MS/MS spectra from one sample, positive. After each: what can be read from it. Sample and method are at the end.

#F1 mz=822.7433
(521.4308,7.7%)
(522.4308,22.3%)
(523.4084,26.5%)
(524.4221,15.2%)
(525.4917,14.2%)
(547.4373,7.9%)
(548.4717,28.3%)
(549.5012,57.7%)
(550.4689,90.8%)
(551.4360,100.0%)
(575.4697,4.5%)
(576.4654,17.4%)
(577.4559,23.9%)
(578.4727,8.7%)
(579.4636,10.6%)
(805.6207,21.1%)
Ion formula probably C51H98NO6+. What was isolated is the M+2 isotope of that ion. It comes off at 27.1 min.

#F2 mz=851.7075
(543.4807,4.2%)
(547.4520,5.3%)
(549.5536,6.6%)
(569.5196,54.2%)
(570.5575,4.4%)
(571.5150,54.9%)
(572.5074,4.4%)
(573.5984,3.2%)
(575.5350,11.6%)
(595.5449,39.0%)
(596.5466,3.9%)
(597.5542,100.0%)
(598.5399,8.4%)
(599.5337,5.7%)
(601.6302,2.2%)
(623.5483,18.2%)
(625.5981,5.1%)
Composition C53H96NaO6+; not identified further. This scan alone may not settle the call. It comes off at 27.2 min.

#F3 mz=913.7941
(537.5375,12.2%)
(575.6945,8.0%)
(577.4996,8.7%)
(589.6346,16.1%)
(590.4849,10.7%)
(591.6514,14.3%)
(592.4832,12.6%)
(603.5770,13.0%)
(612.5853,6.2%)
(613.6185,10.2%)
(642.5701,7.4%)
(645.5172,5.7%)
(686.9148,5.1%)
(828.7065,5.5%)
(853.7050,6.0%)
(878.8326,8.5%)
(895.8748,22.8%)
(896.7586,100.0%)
Ion formula probably C57H105N2O6+. This ion alone may not settle the call. It comes off at 27.2 min.

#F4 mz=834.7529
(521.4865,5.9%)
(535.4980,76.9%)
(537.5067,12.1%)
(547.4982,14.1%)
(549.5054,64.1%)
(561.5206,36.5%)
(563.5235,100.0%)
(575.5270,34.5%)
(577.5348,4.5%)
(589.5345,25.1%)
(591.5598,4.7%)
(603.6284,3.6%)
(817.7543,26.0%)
Composition C52H100NO6+; not identified further. This scan alone may not settle the call. It comes off at 27.2 min.

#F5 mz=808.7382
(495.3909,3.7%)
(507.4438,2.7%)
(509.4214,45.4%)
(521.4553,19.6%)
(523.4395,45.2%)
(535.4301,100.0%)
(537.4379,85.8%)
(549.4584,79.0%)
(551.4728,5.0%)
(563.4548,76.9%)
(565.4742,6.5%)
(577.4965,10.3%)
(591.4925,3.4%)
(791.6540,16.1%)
Composition C50H98NO6+; not identified further. This scan alone may not settle the call. Much of the strong signal is not assigned to this ion. It comes off at 27.3 min.

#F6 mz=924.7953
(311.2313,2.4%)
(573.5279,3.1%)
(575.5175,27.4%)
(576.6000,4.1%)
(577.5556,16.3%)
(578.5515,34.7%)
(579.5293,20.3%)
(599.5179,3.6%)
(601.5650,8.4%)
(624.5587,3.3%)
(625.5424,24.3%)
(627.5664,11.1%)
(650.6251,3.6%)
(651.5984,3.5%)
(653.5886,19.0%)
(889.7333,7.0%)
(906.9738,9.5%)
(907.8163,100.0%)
Composition C59H106NO6+; not identified further. This scan alone may not settle the call. It comes off at 27.3 min.

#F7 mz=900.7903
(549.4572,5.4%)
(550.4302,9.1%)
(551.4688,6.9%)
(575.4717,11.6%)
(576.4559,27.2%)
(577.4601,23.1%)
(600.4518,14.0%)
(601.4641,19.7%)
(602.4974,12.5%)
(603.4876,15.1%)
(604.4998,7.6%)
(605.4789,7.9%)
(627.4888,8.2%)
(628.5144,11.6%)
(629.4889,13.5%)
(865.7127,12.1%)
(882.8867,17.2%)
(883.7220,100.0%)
Ion formula probably C57H104NO6+. What was isolated is the M+2 isotope of that ion. It comes off at 27.3 min.

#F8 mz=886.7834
(339.2917,2.3%)
(547.4636,2.1%)
(561.4896,9.9%) (C36H65O4+)
(563.4930,4.3%)
(573.4956,9.4%)
(575.5099,37.7%)
(587.5155,78.3%)
(589.5182,61.3%) (C38H69O4+)
(599.5562,3.1%)
(601.5266,52.2%)
(603.5458,8.5%)
(615.5355,46.6%) (C40H71O4+)
(617.5423,3.0%)
(627.5486,2.8%)
(851.7532,13.3%)
(869.7720,100.0%)
Composition C56H104NO6+; not identified further. Class: Glycerolipids. It comes off at 27.3 min.

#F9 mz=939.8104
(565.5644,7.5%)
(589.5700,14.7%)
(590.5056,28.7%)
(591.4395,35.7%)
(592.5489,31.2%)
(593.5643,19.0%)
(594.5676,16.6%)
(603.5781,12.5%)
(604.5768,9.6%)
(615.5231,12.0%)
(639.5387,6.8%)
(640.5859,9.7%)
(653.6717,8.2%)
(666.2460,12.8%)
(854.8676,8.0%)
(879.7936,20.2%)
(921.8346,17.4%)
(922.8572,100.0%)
Ion formula probably C59H107N2O6+. This ion alone may not settle the call. It comes off at 27.3 min.

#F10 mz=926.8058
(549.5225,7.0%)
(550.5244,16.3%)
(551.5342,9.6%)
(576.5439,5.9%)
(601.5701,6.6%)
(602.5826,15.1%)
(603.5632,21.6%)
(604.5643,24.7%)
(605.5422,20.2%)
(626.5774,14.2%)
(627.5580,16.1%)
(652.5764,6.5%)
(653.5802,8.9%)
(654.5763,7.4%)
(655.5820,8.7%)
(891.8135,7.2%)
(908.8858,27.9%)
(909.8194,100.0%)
Ion formula probably C59H106NO6+. What was isolated is the M+2 isotope of that ion. It comes off at 27.4 min.

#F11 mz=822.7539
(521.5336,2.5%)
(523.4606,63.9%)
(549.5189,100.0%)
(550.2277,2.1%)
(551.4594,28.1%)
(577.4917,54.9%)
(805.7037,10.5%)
Composition C51H100NO6+; not identified further. This scan alone may not settle the call. It comes off at 27.4 min.

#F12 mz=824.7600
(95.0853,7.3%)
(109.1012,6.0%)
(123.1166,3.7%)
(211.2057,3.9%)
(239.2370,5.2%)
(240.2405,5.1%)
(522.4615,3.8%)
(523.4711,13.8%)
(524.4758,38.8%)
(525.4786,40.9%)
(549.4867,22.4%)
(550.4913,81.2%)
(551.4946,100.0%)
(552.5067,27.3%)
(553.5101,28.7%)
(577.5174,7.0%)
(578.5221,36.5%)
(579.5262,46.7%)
Composition C51H100NO6+; not identified further. What was isolated is the M+2 isotope of that ion. It comes off at 27.5 min.

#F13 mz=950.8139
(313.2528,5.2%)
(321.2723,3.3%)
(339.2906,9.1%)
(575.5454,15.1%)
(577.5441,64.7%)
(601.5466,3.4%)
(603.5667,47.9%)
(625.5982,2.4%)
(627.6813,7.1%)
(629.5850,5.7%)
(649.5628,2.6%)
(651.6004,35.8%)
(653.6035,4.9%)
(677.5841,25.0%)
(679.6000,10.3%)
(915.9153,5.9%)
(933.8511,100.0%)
Ion formula probably C61H108NO6+. It comes off at 27.5 min.

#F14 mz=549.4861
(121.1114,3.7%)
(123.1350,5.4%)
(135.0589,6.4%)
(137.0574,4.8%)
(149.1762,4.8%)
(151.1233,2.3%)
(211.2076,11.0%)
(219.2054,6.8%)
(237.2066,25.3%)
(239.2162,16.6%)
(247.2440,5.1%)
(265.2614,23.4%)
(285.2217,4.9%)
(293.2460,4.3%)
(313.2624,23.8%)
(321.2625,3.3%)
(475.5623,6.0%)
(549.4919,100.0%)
Fragments with one fitting formula: 151.1233 C9H15N2+. Formula: undetermined. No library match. It comes off at 27.5 min.

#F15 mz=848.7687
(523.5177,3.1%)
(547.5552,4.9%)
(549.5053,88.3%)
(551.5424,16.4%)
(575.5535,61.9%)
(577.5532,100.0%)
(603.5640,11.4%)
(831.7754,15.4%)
Ion formula probably C53H102NO6+. It comes off at 27.6 min.

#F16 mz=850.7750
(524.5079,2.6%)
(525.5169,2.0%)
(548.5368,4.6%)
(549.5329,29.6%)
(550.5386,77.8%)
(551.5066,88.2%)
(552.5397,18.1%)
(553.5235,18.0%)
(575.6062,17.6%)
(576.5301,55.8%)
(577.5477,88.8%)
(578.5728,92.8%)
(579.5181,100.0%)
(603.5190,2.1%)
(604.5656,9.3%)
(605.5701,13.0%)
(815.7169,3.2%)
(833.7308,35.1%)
Composition C53H102NO6+; not identified further. What was isolated is the M+2 isotope of that ion. It comes off at 27.6 min.

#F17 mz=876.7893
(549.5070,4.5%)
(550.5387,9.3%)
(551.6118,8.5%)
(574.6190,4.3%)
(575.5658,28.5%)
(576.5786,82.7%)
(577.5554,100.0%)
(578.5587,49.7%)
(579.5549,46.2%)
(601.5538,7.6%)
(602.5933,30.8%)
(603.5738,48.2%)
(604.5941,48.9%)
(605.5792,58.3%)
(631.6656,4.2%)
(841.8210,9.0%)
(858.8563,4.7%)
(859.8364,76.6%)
Composition C55H104NO6+; not identified further. What was isolated is the M+2 isotope of that ion. It comes off at 27.6 min.

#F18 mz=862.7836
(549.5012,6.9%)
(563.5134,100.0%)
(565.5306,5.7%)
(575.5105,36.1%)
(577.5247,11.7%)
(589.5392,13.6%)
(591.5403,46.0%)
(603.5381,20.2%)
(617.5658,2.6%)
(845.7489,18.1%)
Composition C54H104NO6+; not identified further. It comes off at 27.6 min.

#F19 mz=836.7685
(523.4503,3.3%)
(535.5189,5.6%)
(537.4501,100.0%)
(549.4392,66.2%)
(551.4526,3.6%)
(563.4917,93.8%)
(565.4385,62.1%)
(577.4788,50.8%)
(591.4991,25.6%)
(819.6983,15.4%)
Ion formula probably C52H102NO6+. Much of the strong signal is not assigned to this ion. It comes off at 27.7 min.

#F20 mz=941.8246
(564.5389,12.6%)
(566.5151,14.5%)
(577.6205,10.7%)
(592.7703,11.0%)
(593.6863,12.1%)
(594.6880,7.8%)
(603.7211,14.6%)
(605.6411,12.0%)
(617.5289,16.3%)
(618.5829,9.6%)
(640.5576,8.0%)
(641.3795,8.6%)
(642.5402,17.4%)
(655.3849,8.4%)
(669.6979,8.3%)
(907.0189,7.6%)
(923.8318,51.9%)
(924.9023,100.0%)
Ion formula probably C59H109N2O6+. This ion alone may not settle the call. It comes off at 27.7 min.

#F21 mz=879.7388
(571.5440,15.8%)
(572.5658,2.6%)
(573.5682,6.1%)
(575.6150,7.8%) (C40H79O+)
(576.7099,3.0%)
(577.5807,7.3%)
(595.6097,7.8%)
(597.5569,100.0%) (C39H74NaO2+)
(598.5621,16.9%)
(599.5475,62.7%)
(600.5976,10.6%)
(601.6044,5.2%)
(603.6541,4.3%)
(623.5554,64.0%)
(624.5707,10.7%)
(625.5756,43.5%) (C39H77O5+)
(626.5585,7.1%)
(651.6342,5.5%)
C55H100NaO6+; most likely C55H100O6 as [M+Na]+. No structure assigned. Class: Glycerolipids. This scan alone may not settle the call. It comes off at 27.7 min.

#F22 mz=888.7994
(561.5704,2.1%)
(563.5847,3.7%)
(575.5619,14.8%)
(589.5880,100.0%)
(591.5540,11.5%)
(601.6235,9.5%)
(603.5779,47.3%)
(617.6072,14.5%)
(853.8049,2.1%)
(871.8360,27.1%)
Composition C56H106NO6+; not identified further. This scan alone may not settle the call. It comes off at 27.7 min.

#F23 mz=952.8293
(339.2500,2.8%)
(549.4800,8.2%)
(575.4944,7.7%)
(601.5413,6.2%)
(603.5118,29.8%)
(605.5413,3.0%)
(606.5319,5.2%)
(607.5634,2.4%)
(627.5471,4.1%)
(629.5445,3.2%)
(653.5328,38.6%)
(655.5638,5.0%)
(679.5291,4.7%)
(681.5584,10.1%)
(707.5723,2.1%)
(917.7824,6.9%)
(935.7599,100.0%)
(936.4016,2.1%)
Composition C61H110NO6+; not identified further. This scan alone may not settle the call. Much of the strong signal is not assigned to this ion. It comes off at 27.7 min.

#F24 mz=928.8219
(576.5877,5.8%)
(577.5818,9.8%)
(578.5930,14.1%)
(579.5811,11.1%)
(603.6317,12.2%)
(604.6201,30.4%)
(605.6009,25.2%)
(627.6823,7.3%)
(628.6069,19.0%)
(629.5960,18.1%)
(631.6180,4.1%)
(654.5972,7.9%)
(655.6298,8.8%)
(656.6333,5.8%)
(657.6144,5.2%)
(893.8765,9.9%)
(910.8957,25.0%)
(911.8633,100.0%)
Ion formula probably C59H108NO6+. What was isolated is the M+2 isotope of that ion. It comes off at 27.8 min.

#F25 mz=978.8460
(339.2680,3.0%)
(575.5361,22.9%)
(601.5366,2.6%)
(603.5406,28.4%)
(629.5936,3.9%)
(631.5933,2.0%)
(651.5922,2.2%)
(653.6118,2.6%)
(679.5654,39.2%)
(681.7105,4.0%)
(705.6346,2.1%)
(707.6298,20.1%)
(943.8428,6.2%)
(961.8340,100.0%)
Composition C63H112NO6+; not identified further. It comes off at 27.8 min.

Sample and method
Species: Homo sapiens
Acquired on: LTQ Orbitrap Velos
Study design: Lipidomics of human cell lines to see how Zika virus infection changes host lipids, especially sphingolipids. Huh7 cells were mock or Zika infected for 24 and 48 h, HEK293T cells expressed ZIKV NS4B versus empty vector, and Huh7 cells were treated with sphingolipid synthesis inhibitors versus vehicle.
Material: cultured cells (lipid extract)
Time: 48 h post infection
Strain: Huh7 cell line
Treatment: mock infection
Method: positive ion mode lipidomics, LC-MS/MS
Study: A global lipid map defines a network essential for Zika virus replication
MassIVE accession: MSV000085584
